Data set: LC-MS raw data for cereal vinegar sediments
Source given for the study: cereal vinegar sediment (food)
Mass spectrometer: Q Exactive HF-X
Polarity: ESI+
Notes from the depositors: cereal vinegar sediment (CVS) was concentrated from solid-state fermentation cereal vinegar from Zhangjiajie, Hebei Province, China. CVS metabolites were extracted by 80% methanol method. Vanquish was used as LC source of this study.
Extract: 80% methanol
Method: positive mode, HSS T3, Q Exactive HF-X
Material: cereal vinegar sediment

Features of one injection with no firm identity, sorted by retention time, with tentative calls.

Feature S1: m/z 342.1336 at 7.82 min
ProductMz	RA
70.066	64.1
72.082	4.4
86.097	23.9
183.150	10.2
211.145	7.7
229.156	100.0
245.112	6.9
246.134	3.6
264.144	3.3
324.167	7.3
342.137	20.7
Low-mass fragments fit 86.097 C5H12N+, 70.066 C4H8N+. No confident formula. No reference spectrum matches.

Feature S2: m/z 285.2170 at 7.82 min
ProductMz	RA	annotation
70.066	10.2	C4H8N+
72.082	9.7	C4H10N+
86.097	22.6	C5H12N+
126.056	12.2	C6H8NO2+
144.103	36.0	C7H14NO2+
156.139	16.8	C9H18NO+
161.060	11.8
181.134	16.6	C10H17N2O+
187.020	7.6
197.072	59.1
198.078	9.8
199.019	7.6
199.145	11.8	C10H19N2O2+ loss of C5H10O
200.129	38.3	C10H18NO3+ loss of C5H11N
205.030	19.9
217.030	11.2
239.050	14.5
239.141	13.8
267.045	7.4
267.140	11.1
267.207	100.0	C15H27N2O2+ loss of H2O
285.219	79.2	C15H29N2O3+ (precursor)
Tentative composition C15H29N2O3+. Confidence 0.52.

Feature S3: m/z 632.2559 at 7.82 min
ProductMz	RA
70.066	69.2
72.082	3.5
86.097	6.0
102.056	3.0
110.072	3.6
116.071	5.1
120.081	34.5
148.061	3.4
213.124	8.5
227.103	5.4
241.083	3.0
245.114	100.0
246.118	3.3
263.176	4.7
Low-mass fragments fit 120.081 C8H10N+, 116.071 C5H10NO2+, 86.097 C5H12N+, 70.066 C4H8N+. No confident formula. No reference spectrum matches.
